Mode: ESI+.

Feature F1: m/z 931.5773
peak_list = [(140.0886,114),(216.0631,142,"C5H15NO6P+"),(325.2752,590),(326.2735,119),(405.2468,181),(448.1352,117),(448.2808,304,"C22H43NO6P+"),(466.2915,1000),(467.2944,533),(468.2853,117),(510.2537,123),(510.2907,131),(511.0499,103),(926.4664,98)]
Call: Best ion formula, uncertain: C44H89N2O14P2+. A better scan would help confirm this. Confidence 0.79. tR 6.6 min.

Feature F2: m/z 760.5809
peak_list = [(129.1064,122),(141.0501,126),(184.0731,1000,"C5H15NO4P+"),(185.0764,177),(202.1098,116),(245.0987,130),(319.2723,105),(324.1820,103,"C17H26NO5+"),(456.2042,107),(477.1981,140),(615.2957,107),(635.1121,120),(644.0001,108),(760.5783,154,"precursor")]
Call: A weak lead: PC 34:1, C42H82NO8P, [M+H]+. Confidence 0.62. tR 6.3 min.

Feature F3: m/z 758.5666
peak_list = [(101.0710,112),(184.0733,1000,"C5H15NO4P+"),(185.0727,181),(186.0764,132),(243.1451,114),(247.0726,110,"C10H16O5P+"),(273.1745,122),(281.1299,112,"C15H22O3P+"),(329.0931,112),(457.1090,118),(463.0313,107),(470.3229,114,"C22H49NO7P+"),(587.0049,122),(630.1972,124)]
Call: Best ion formula, uncertain: C42H81NO8P+. Confidence 0.69. tR 6.4 min.

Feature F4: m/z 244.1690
peak_list = [(120.0413,63),(130.0636,158),(130.9995,65),(140.8380,65),(144.0431,74,"C9H6NO+"),(147.0636,69),(158.0613,122,"C10H8NO+"),(159.0684,1000),(160.0762,164,"C10H10NO+"),(172.0771,340,"C11H10NO+"),(173.0808,192),(174.8957,65),(184.0722,106),(244.1687,657,"precursor")]
Call: C16H22NO+; most likely C16H21NO as [M+H]+. No structure assigned. A better scan would help confirm this. Confidence 0.88. tR 5.4 min.

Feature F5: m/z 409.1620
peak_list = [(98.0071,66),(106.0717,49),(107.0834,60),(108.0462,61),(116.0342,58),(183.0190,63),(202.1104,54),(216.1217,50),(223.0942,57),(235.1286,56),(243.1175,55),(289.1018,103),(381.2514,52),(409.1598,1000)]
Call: Best ion formula, uncertain: C22H26NaO6+. A better scan would help confirm this. tR 5.6 min.

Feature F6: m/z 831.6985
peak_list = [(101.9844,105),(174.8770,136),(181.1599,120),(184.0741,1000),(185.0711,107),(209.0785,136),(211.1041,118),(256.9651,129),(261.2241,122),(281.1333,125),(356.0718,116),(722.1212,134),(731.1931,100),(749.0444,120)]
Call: Best ion formula, uncertain: C47H96N2O7P+. A better scan would help confirm this. tR 6.3 min.

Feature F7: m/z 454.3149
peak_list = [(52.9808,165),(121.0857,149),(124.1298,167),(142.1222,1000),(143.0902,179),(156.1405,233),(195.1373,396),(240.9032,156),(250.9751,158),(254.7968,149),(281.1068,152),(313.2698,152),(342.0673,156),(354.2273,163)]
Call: Tentative formulas, best first: C25H44NO6+ 0.10. Fragments with one fitting formula: 121.0857 C5H13O3+. tR 6.4 min.

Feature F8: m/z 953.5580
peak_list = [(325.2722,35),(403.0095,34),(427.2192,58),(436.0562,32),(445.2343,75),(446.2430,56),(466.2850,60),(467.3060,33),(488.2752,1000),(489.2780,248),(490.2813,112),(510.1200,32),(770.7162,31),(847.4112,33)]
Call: Likely the lipid LPE 17:1 (C22H44NO7P, [2M+Na]+). This ion alone may not settle the call. Confidence 0.78. tR 6.6 min.

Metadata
Organism listed for the study: Homo sapiens
Instrument: maXis
Preparation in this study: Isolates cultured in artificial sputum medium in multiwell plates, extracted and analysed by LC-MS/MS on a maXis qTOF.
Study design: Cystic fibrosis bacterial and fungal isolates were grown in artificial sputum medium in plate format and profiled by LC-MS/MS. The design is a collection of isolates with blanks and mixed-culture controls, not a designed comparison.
Material: culture
Medium: artificial sputum medium
Data set: CF Strains ASM Media
MassIVE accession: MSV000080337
